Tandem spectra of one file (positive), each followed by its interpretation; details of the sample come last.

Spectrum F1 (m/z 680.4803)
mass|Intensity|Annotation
327.0788|129|C18H16O4P+
383.1409|387|C22H24O4P+
439.2029|528|C26H32O4P+
495.2661|999|C30H40O4P+ loss of C12H27N
551.3295|488|C34H48O4P+ loss of C8H19N
607.3912|492|C38H56O4P+ loss of C4H11N
663.4539|284|C42H64O4P+ loss of NH3
Annotation: Likely Tris(2,4-di-tert-butylphenyl)phosphate, CC(C)(C)c1ccc(OP(=O)(Oc2ccc(C(C)(C)C)cc2C(C)(C)C)Oc2ccc(C(C)(C)C)cc2C(C)(C)C)c(C(C)(C)C)c1 (C42H63O4P, [M+NH4]+). Class: Organic phosphoric acids and derivatives. Retention time: 7.5 min.
Candidates for C42H63O4P [M+NH4]+, with the chance of each: Tris(2,4-di-tert-butylphenyl)phosphate, CC(C)(C)c1ccc(OP(=O)(Oc2ccc(C(C)(C)C)cc2C(C)(C)C)Oc2ccc(C(C)(C)C)cc2C(C)(C)C)c(C(C)(C)C)c1: 84% | other: 16%

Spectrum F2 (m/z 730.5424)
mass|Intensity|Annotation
79.0545|108|C6H7+
81.0701|182|C6H9+
83.0857|49|C6H11+
85.1014|38|
91.0544|41|C7H7+
93.0700|137|C7H9+
95.0856|275|C7H11+
97.1013|84|C7H13+
105.0701|39|
107.0856|99|C8H11+
109.1014|116|C8H13+
121.1012|115|C9H13+
123.1169|53|C9H15+
135.1168|50|C10H15+
169.0267|95|C4H10O5P+
573.4877|463|C37H65O4+ loss of C3H12NO4P
601.5189|999|C39H69O4+ loss of CH8NO4P
618.4564|46|
Annotation: Ion formula probably C40H77NO8P+. Retention time: 7.7 min.

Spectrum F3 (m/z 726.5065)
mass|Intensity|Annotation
79.0545|152|C6H7+
81.0701|276|C6H9+
91.0543|54|C7H7+
93.0699|260|C7H9+
95.0858|300|C7H11+
107.0854|113|C8H11+
109.1013|125|C8H13+
119.0854|51|C9H11+
121.1015|201|C9H13+
123.1169|46|C9H15+
133.1008|42|C10H13+
135.1166|144|C10H15+
161.1331|44|C12H17+
169.0263|63|C4H10O5P+
263.2386|43|C18H31O+
347.7816|38|
453.1667|37|
597.4879|999|
Annotation: Tentatively CCC=CCC=CCC=CCCCCCCCC(=O)OC(COC(=O)CCCCCCCC=CCC=CCCCCC)COP(=O)(O)OC or a related isomer (C40H69O8P, [M+NH4]+). Class: Glycerophospholipids. Retention time: 6.8 min.
Candidates for C40H69O8P [M+NH4]+, with the chance of each: CCC=CCC=CCC=CCCCCCCCC(=O)OC(COC(=O)CCCCCCCC=CCC=CCCCCC)COP(=O)(O)OC: 65% | CCC=CCC=CCC=CCCCCCCCCCC(=O)OC(COC(=O)CCCCCCCC=CCC=CCCC)COP(=O)(O)OC: 4% | other: 31%

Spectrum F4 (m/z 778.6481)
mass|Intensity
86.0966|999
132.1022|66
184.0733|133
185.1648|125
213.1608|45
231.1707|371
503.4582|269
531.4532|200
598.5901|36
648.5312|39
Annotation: Small ions: 132.1022 C6H14NO2+, 86.0966 C5H12N+. Retention time: 6.8 min.

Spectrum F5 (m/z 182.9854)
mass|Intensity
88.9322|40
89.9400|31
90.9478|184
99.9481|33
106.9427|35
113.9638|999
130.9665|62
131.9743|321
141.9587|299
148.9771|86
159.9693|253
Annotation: Likely inorganic or metal-containing ion. Retention time: 7.7 min.

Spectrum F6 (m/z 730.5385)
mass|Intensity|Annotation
81.0702|271|C6H9+
93.0701|110|C7H9+
95.0856|340|C7H11+
107.0856|100|C8H11+
109.1012|83|C8H13+
121.1013|79|C9H13+
169.0256|182|C4H10O5P+
210.1812|52|
254.0514|45|
544.0782|56|
573.4872|999|C37H65O4+ loss of C3H12NO4P
588.5526|55|
601.5176|729|C39H69O4+ loss of CH8NO4P
712.5889|64|
Annotation: Ion formula probably C40H77NO8P+. Retention time: 6.7 min.

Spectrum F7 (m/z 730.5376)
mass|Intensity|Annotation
79.0546|68|C6H7+
81.0700|219|C6H9+
83.0858|55|C6H11+
86.8758|52|
93.0701|156|C7H9+
95.0856|390|C7H11+
107.0856|52|C8H11+
109.1013|185|C8H13+
121.1018|77|C9H13+
123.1169|67|C9H15+
133.1012|146|C10H13+
169.0266|163|C4H10O5P+
281.8033|52|
340.2022|46|C18H31NO3P+
359.0909|48|
573.4890|999|C37H65O4+ loss of C3H12NO4P
581.0963|49|
601.5188|623|C39H69O4+ loss of CH8NO4P
Annotation: Ion formula probably C40H77NO8P+. Retention time: 6.9 min.

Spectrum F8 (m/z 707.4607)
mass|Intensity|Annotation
81.0701|51|C6H9+
82.9491|33|
93.0700|48|C7H9+
95.0858|78|C7H11+
107.0856|63|C8H11+
109.1013|49|C8H13+
121.1011|49|C9H13+
134.9818|890|CH5NaO4P+
152.8050|45|
244.8322|41|
372.0240|43|
381.2762|43|
403.3218|39|
573.4882|209|
595.4716|999|
707.4537|281|
Annotation: Ion C38H69NaO8P+, likely [M+Na]+ of C38H69O8P; structure open. Class: Glycerophospholipids. Retention time: 7.5 min.
Candidates for C38H69O8P [M+Na]+, with the chance of each: CCC=CCC=CCC=CCCCCCCCC(=O)OC(COC(=O)CCCCCCCCCCCCCCC)COP(=O)(O)OC: 30% | CCC=CCC=CCC=CCCCCCCCC(=O)OCC(COP(=O)(O)OC)OC(=O)CCCCCCCCCCCCCCC (in silico): 4% | CCCCC=CCC=CCCCCCCCC(=O)OC(COC(=O)CCCCCCCC=CCCCCCCC)COP(=O)(O)OC: 3% | other: 63%

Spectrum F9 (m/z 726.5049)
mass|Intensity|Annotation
79.0543|97|C6H7+
81.0702|329|C6H9+
93.0699|150|C7H9+
95.0856|260|C7H11+
105.0701|45|C8H9+
107.0857|131|C8H11+
109.1015|103|C8H13+
119.0851|36|
121.1011|142|C9H13+
123.1171|34|
133.1011|51|C10H13+
135.1170|94|C10H15+
147.1172|35|
149.1328|52|C11H17+
161.1329|32|
169.0262|58|C4H10O5P+
544.8216|34|
597.4882|999|
Annotation: Tentatively CCC=CCC=CCC=CCCCCCCCC(=O)OC(COC(=O)CCCCCCCC=CCC=CCCCCC)COP(=O)(O)OC or a related isomer (C40H69O8P, [M+NH4]+). Retention time: 6.7 min.
Candidates for C40H69O8P [M+NH4]+, with the chance of each: CCC=CCC=CCC=CCCCCCCCC(=O)OC(COC(=O)CCCCCCCC=CCC=CCCCCC)COP(=O)(O)OC: 66% | CCC=CCC=CCC=CCCCCCCCCCC(=O)OC(COC(=O)CCCCCCCC=CCC=CCCC)COP(=O)(O)OC: 4% | other: 30%

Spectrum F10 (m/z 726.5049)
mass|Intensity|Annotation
79.0546|133|C6H7+
81.0701|358|C6H9+
91.0544|42|C7H7+
93.0700|186|C7H9+
95.0858|259|C7H11+
107.0853|88|C8H11+
109.1014|136|C8H13+
119.0856|49|C9H11+
121.1014|141|C9H13+
123.1168|70|C9H15+
133.1016|62|C10H13+
135.1170|134|C10H15+
145.1014|34|
147.1168|41|C11H15+
149.1326|46|C11H17+
156.9619|31|
337.2720|48|
597.4881|999|
Annotation: Tentatively CCC=CCC=CCC=CCCCCCCCC(=O)OC(COC(=O)CCCCCCCC=CCC=CCCCCC)COP(=O)(O)OC or a related isomer (C40H69O8P, [M+NH4]+). Class: Glycerophospholipids. Retention time: 7.2 min.
Candidates for C40H69O8P [M+NH4]+, with the chance of each: CCC=CCC=CCC=CCCCCCCCC(=O)OC(COC(=O)CCCCCCCC=CCC=CCCCCC)COP(=O)(O)OC: 65% | CCC=CCC=CCC=CCCCCCCCCCC(=O)OC(COC(=O)CCCCCCCC=CCC=CCCC)COP(=O)(O)OC: 4% | other: 31%

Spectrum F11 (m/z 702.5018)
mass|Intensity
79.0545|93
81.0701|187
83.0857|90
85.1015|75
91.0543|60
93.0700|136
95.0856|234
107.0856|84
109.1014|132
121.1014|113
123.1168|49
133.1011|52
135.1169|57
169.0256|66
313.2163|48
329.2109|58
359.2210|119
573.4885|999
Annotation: Small ions: 135.1169 C10H15+, 133.1011 C10H13+, 121.1014 C9H13+, 109.1014 C8H13+, 107.0856 C8H11+, 95.0856 C7H11+, 93.0700 C7H9+, 91.0543 C7H7+, 85.1015 C6H13+, 83.0857 C6H11+, 81.0701 C6H9+, 79.0545 C6H7+. Candidate ion formulas, none certain: C38H74NO6P2+, score 0.11. Retention time: 7.0 min.

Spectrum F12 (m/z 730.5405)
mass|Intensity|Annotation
79.0544|64|C6H7+
81.0702|221|C6H9+
85.1013|56|C6H13+
91.0543|58|C7H7+
93.0699|245|C7H9+
95.0856|326|C7H11+
97.1012|55|C7H13+
107.0853|91|C8H11+
109.1013|122|C8H13+
111.1168|66|C8H15+
135.1167|66|C10H15+
153.9907|54|C2H5NO5P+
169.0255|77|C4H10O5P+
335.2586|75|C21H35O3+
464.5078|59|
526.4387|64|C31H61NO3P+
573.4883|999|C37H65O4+ loss of C3H12NO4P
601.5192|699|C39H69O4+ loss of CH8NO4P
Annotation: Ion formula probably C40H77NO8P+. Retention time: 7.5 min.

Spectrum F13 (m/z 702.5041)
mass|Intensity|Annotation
79.0544|71|C6H7+
81.0701|125|C6H9+
83.0857|82|C6H11+
85.1013|66|C6H13+
93.0700|107|C7H9+
95.0856|184|C7H11+
97.1015|44|C7H13+
107.0859|60|C8H11+
109.1013|95|C8H13+
119.0857|43|C9H11+
121.1010|65|C9H13+
135.1170|55|C10H15+
169.0262|98|C4H10O5P+
329.2136|35|
359.2216|65|
573.4886|999|C37H65O4+ loss of CH8NO4P
Annotation: Tentatively CCC=CCC=CCC=CCCCCCCCC(=O)OC(COC(=O)CCCCCCCCCCCCCCC)COP(=O)(O)OC or a related isomer (C38H69O8P, [M+NH4]+). Class: Glycerophospholipids. Retention time: 7.0 min.
Candidates for C38H69O8P [M+NH4]+, with the chance of each: CCC=CCC=CCC=CCCCCCCCC(=O)OC(COC(=O)CCCCCCCCCCCCCCC)COP(=O)(O)OC: 62% | CCC=CCC=CCC=CCCCCCCCC(=O)OCC(COP(=O)(O)OC)OC(=O)CCCCCCCCCCCCCCC (in silico): 4% | other: 34%

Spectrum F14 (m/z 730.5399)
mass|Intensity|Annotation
79.0548|101|C6H7+
81.0701|298|C6H9+
83.0858|105|C6H11+
91.0542|63|C7H7+
93.0700|225|C7H9+
95.0856|348|C7H11+
98.9719|52|
109.1012|99|C8H13+
119.0860|63|C9H11+
121.1014|214|C9H13+
123.1167|82|C9H15+
133.1012|76|C10H13+
135.1172|83|C10H15+
169.0263|77|C4H10O5P+
220.1109|53|C9H19NO3P+
429.4509|68|
573.4871|999|C37H65O4+ loss of C3H12NO4P
601.5194|608|C39H69O4+ loss of CH8NO4P
Annotation: Ion formula probably C40H77NO8P+. Retention time: 7.0 min.

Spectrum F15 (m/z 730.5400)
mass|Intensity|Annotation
79.8948|49|
81.0702|236|C6H9+
83.0858|107|C6H11+
85.1014|91|C6H13+
93.0700|230|C7H9+
95.0856|332|C7H11+
109.1013|103|C8H13+
112.9997|59|CH6O4P+
121.1010|83|C9H13+
123.1173|68|C9H15+
133.1010|94|C10H13+
135.1165|50|C10H15+
169.0257|85|C4H10O5P+
516.9454|58|
573.4877|999|C37H65O4+ loss of C3H12NO4P
601.5205|768|C39H69O4+ loss of CH8NO4P
670.4884|61|
Annotation: Ion formula probably C40H77NO8P+. Retention time: 6.9 min.

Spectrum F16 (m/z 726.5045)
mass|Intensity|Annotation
79.0547|103|C6H7+
81.0701|281|C6H9+
93.0701|184|C7H9+
95.0855|277|C7H11+
105.0699|42|C8H9+
107.0858|141|C8H11+
109.1015|119|C8H13+
113.0002|38|
119.0854|106|C9H11+
121.1016|152|C9H13+
123.1175|56|C9H15+
133.1011|53|C10H13+
135.1164|62|C10H15+
169.0262|57|C4H10O5P+
458.0814|36|
597.4877|999|
597.5752|52|
649.5369|39|
Annotation: Tentatively CCC=CCC=CCC=CCCCCCCCC(=O)OC(COC(=O)CCCCCCCC=CCC=CCCCCC)COP(=O)(O)OC or a related isomer (C40H69O8P, [M+NH4]+). Class: Glycerophospholipids. Retention time: 6.9 min.
Candidates for C40H69O8P [M+NH4]+, with the chance of each: CCC=CCC=CCC=CCCCCCCCC(=O)OC(COC(=O)CCCCCCCC=CCC=CCCCCC)COP(=O)(O)OC: 65% | CCC=CCC=CCC=CCCCCCCCCCC(=O)OC(COC(=O)CCCCCCCC=CCC=CCCC)COP(=O)(O)OC: 4% | other: 31%

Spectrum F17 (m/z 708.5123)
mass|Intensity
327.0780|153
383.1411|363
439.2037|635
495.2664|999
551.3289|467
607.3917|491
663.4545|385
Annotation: Neutral losses: C2H7N to 663.4545. Candidate ion formulas, none certain: C44H71NO4P+, score 0.10. Retention time: 7.6 min.

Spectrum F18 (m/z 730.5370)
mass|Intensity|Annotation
79.0545|71|C6H7+
81.0702|316|C6H9+
83.0858|81|C6H11+
93.0701|172|C7H9+
95.0857|346|C7H11+
107.0852|51|C8H11+
109.1015|186|C8H13+
119.0853|63|C9H11+
121.1012|101|C9H13+
123.1170|54|C9H15+
133.1016|76|C10H13+
135.1175|70|C10H15+
137.1329|54|C10H17+
169.0260|202|C4H10O5P+
313.2741|55|C19H37O3+
573.4872|999|C37H65O4+ loss of C3H12NO4P
576.8657|51|
601.5189|615|C39H69O4+ loss of CH8NO4P
Annotation: Ion C40H77NO8P+, likely [M+NH4]+ of C40H73O8P; structure open. Class: Glycerophospholipids. Retention time: 7.0 min.
Candidates for C40H73O8P [M+NH4]+, with the chance of each: CCC=CCC=CCC=CCCCCCCCCCC(=O)OC(COC(=O)CCCCCCCCCCCCCCC)COP(=O)(O)OC: 10% | CCC=CCC=CCC=CCCCCCCCC(=O)OC(COC(=O)CCCCCCCCCCCCCCC)COP(=O)(O)OCCC (in silico): 5% | CCC=CCC=CCC=CCCCCCCCC(=O)OC(COC(=O)CCCCCCCCCCCCCCCCC)COP(=O)(O)OC: 4% | other: 81%

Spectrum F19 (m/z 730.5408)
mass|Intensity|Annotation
77.9262|40|
79.0546|92|C6H7+
81.0702|167|C6H9+
82.9870|39|
83.0861|62|C6H11+
85.1011|75|C6H13+
93.0701|169|C7H9+
95.0857|298|C7H11+
107.0854|71|C8H11+
109.1013|90|C8H13+
113.0001|68|CH6O4P+
121.1012|68|C9H13+
169.0257|95|C4H10O5P+
241.0390|40|
249.0510|50|
480.7682|52|
573.4857|898|C37H65O4+ loss of C3H12NO4P
601.5191|999|C39H69O4+ loss of CH8NO4P
Annotation: Ion formula probably C40H77NO8P+. Retention time: 7.3 min.

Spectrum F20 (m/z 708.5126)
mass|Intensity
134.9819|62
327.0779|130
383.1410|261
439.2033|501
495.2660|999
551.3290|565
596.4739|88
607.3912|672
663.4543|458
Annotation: Neutral losses: C2H7N to 663.4543. Candidate ion formulas, none certain: C44H71NO4P+, score 0.10. Retention time: 7.7 min.

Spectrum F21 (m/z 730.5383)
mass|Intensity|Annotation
79.0547|81|C6H7+
81.0702|199|C6H9+
83.0859|83|C6H11+
85.1014|143|C6H13+
93.0700|162|C7H9+
95.0856|238|C7H11+
107.0858|55|C8H11+
109.1011|86|C8H13+
121.1013|55|C9H13+
135.1172|69|C10H15+
143.8649|39|
169.0269|66|C4H10O5P+
313.2739|67|C19H37O3+
324.9224|43|
468.7972|40|
507.9779|43|
573.4880|999|C37H65O4+ loss of C3H12NO4P
601.5198|663|C39H69O4+ loss of CH8NO4P
Annotation: Ion C40H77NO8P+, likely [M+NH4]+ of C40H73O8P; structure open. Class: Glycerophospholipids. Retention time: 6.8 min.
Candidates for C40H73O8P [M+NH4]+, with the chance of each: CCC=CCC=CCC=CCCCCCCCCCC(=O)OC(COC(=O)CCCCCCCCCCCCCCC)COP(=O)(O)OC: 10% | CCC=CCC=CCC=CCCCCCCCC(=O)OC(COC(=O)CCCCCCCCCCCCCCC)COP(=O)(O)OCCC (in silico): 5% | CCC=CCC=CCC=CCCCCCCCC(=O)OC(COC(=O)CCCCCCCCCCCCCCCCC)COP(=O)(O)OC: 4% | other: 81%

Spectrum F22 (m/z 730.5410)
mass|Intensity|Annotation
77.0551|56|
79.0543|93|C6H7+
81.0701|226|C6H9+
93.0699|61|C7H9+
95.0856|334|C7H11+
107.0857|101|C8H11+
109.1012|90|C8H13+
121.1015|102|C9H13+
133.1012|54|C10H13+
138.1003|62|
169.0264|129|C4H10O5P+
485.2944|66|
573.4884|824|C37H65O4+ loss of C3H12NO4P
601.5202|999|C39H69O4+ loss of CH8NO4P
Annotation: Ion formula probably C40H77NO8P+. Retention time: 7.4 min.

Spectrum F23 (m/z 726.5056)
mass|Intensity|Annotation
79.0544|112|C6H7+
81.0701|234|C6H9+
83.0859|39|
93.0700|117|C7H9+
95.0854|180|C7H11+
105.0698|35|
107.0854|57|C8H11+
109.1014|143|C8H13+
119.0859|40|
121.1011|101|C9H13+
123.1167|38|
131.0860|30|
133.1015|30|
135.1166|38|
169.0262|55|C4H10O5P+
263.2373|38|
597.4883|999|
Annotation: Tentatively CCC=CCC=CCC=CCCCCCCCC(=O)OC(COC(=O)CCCCCCCC=CCC=CCCCCC)COP(=O)(O)OC or a related isomer (C40H69O8P, [M+NH4]+). Class: Glycerophospholipids. Retention time: 7.0 min.
Candidates for C40H69O8P [M+NH4]+, with the chance of each: CCC=CCC=CCC=CCCCCCCCC(=O)OC(COC(=O)CCCCCCCC=CCC=CCCCCC)COP(=O)(O)OC: 65% | CCC=CCC=CCC=CCCCCCCCCCC(=O)OC(COC(=O)CCCCCCCC=CCC=CCCC)COP(=O)(O)OC: 4% | other: 31%

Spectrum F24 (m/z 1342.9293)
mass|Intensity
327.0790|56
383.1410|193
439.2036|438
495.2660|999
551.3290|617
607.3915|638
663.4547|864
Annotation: Ion formula probably C84H130NO8P2+. Another ion of the same compound would help confirm this. Some main peaks are unassigned, so the spectrum may be mixed. Retention time: 7.6 min.

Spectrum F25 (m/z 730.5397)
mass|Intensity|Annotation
79.0544|96|C6H7+
81.0701|314|C6H9+
83.0857|96|C6H11+
91.0546|72|C7H7+
93.0701|134|C7H9+
95.0857|418|C7H11+
107.0857|89|C8H11+
109.1010|211|C8H13+
121.1011|127|C9H13+
125.9010|71|
131.0859|73|C10H11+
133.1005|83|C10H13+
169.0261|238|C4H10O5P+
313.2682|78|
573.4875|972|C37H65O4+ loss of C3H12NO4P
577.7075|70|
601.5183|999|C39H69O4+ loss of CH8NO4P
642.6484|82|
Annotation: Ion formula probably C40H77NO8P+. Retention time: 7.2 min.

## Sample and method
Source: Cucumis melo
Instrument: Q Exactive
Study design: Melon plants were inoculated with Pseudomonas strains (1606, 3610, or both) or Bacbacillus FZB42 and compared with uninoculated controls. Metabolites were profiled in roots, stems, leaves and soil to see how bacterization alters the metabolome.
Run details: treatment: Pseudomonas 1606; material: root
Dataset: bacterized plants
